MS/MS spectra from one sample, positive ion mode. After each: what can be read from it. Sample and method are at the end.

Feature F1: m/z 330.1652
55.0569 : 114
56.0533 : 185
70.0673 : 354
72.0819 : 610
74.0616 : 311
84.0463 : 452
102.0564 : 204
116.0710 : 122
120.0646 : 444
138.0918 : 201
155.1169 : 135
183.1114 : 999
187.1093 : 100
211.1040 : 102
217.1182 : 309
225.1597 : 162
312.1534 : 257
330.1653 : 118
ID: The ion is C14H24N3O6+. It comes off at 2.3 min.

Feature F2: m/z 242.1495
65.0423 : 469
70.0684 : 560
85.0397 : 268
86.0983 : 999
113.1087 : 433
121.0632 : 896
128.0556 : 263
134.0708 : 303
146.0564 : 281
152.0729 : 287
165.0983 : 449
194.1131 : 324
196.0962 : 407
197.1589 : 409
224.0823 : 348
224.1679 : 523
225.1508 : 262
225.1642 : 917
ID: Best ion formula, uncertain: C11H20N3O3+. Another ion of the same compound would help confirm this. Some main peaks are unassigned, so the spectrum may be mixed. It comes off at 2.3 min.

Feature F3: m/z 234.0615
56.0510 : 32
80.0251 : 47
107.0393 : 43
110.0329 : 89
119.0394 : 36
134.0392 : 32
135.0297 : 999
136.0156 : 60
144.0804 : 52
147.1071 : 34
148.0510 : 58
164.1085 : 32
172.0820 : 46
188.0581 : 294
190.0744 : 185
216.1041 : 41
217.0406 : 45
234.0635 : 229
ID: Formula: undetermined. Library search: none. It comes off at 2.3 min.

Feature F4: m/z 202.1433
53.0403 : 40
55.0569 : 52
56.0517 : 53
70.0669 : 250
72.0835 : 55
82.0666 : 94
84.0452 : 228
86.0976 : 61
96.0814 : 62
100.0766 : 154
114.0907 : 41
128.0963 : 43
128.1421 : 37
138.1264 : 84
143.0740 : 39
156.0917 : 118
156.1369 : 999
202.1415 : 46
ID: The ion is C10H20NO3+. This scan alone may not settle the call. It comes off at 2.2 min.

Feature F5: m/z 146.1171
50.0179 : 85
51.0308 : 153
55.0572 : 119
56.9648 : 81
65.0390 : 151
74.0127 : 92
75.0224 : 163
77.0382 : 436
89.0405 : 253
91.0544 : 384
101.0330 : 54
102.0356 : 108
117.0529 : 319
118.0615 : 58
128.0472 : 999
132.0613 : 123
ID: Best ion formula, uncertain: C7H16NO2+. This scan alone may not settle the call. Some main peaks are unassigned, so the spectrum may be mixed. It comes off at 2.3 min.

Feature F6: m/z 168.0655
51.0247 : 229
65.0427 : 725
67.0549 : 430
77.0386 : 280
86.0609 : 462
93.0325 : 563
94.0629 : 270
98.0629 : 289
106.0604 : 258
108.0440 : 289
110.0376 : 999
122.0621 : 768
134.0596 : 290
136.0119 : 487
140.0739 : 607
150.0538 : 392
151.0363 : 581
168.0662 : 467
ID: C8H10NO3+; most likely C8H9NO3 as [M+H]+. No structure assigned. It comes off at 2.3 min.

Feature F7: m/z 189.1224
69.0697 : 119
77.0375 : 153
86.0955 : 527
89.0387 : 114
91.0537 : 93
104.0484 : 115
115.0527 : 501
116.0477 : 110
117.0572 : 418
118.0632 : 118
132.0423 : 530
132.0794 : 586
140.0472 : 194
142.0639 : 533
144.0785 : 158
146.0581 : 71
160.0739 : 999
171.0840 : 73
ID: Best ion formula, uncertain: C8H17N2O3+. It comes off at 2.2 min.

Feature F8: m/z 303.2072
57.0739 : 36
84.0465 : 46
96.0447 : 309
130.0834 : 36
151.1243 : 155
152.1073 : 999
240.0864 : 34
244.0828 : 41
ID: The ion at 152.1073 would be the monomer if this is a proton-bound dimer. Small ions: 151.1243 C9H15N2+. Formula candidates: C18H27N2O2+ 0.26. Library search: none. It comes off at 2.3 min.

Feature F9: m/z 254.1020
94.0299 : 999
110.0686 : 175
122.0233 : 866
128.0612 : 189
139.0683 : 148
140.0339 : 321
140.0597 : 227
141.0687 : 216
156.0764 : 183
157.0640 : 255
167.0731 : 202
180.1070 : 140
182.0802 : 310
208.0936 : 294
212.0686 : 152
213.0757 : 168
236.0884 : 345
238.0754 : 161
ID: C12H16NO5+; most likely C12H15NO5 as [M+H]+. No structure assigned. (p = 0.81). It comes off at 2.3 min.
Assigned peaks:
- 213.0757 C10H13O5+
- 182.0802 C9H12NO3+
- 157.0640 C11H9O+
- 141.0687 C11H9+
- 140.0339 C6H6NO3+
- 122.0233 C6H4NO2+
- 94.0299 C5H4NO+

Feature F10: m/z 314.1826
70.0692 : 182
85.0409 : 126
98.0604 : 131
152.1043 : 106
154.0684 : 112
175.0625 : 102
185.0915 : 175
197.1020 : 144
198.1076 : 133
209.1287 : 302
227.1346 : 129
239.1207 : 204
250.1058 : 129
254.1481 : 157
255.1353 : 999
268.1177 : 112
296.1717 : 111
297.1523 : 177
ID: Losses from the precursor: H2O to 296.1717. Small ions: 85.0409 C3H5N2O+. Formula candidates: C13H24N5O4+ 0.24. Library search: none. It comes off at 2.3 min.

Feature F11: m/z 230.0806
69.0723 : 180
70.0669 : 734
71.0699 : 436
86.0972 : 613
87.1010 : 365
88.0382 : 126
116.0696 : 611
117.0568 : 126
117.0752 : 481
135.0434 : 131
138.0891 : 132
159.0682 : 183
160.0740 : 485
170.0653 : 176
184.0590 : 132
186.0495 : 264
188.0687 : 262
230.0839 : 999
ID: Small ions: 86.0972 C5H12N+. Often a marker: 86.0972 (leucine or isoleucine immonium); isomers are possible. Formula: undetermined. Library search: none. It comes off at 2.3 min.

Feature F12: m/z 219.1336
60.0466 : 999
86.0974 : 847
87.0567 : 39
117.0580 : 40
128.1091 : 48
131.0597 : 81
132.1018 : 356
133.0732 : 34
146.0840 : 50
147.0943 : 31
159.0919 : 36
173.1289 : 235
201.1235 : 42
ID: The ion is C9H19N2O4+. Class: Carboxylic acids and derivatives. (p = 1.00). It comes off at 2.3 min.
Assigned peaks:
- 201.1235 C9H17N2O3+
- 173.1289 C8H17N2O2+
- 132.1018 C6H14NO2+
- 131.0597 C8H7N2+
- 86.0974 C5H12N+

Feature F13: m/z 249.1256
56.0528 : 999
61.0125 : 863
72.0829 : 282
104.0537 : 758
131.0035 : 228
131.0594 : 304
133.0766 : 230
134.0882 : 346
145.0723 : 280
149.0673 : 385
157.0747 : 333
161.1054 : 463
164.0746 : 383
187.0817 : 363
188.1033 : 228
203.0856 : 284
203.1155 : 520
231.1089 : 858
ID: Losses from the precursor: C2H6O to 203.0856. Formula: undetermined. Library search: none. It comes off at 2.3 min.

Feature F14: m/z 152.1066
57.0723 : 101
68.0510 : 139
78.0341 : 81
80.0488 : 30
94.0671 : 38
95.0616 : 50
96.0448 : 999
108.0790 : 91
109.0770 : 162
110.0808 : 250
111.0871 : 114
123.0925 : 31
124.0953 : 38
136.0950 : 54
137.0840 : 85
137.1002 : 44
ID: C9H14NO+; most likely C9H13NO as [M+H]+. No structure assigned. This scan alone may not settle the call. (p = 0.77). It comes off at 2.3 min.
Assigned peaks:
- 96.0448 C5H6NO+
- 78.0341 C5H4N+

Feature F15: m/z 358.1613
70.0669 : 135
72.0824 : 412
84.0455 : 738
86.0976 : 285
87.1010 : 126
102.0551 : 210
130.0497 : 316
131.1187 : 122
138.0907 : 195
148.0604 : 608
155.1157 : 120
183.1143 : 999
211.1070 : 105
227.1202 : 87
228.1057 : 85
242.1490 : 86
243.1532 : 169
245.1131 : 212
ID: C15H24N3O7+; most likely C15H23N3O7 as [M+H]+. No structure assigned. (p = 0.82). It comes off at 2.3 min.
Assigned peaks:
- 245.1131 C10H17N2O5+
- 242.1490 C11H20N3O3+
- 211.1070 C10H15N2O3+
- 183.1143 C9H15N2O2+
- 148.0604 C5H10NO4+
- 138.0907 C8H12NO+
- 131.1187 C6H15N2O+
- 130.0497 C5H8NO3+
- 102.0551 C4H8NO2+
- 86.0976 C5H12N+
- 84.0455 C4H6NO+

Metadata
Source given for the study: vinegar
Acquired on: Agilent 5977B,  TripleTOF5600
This injection: material: commercial vinegar
Title: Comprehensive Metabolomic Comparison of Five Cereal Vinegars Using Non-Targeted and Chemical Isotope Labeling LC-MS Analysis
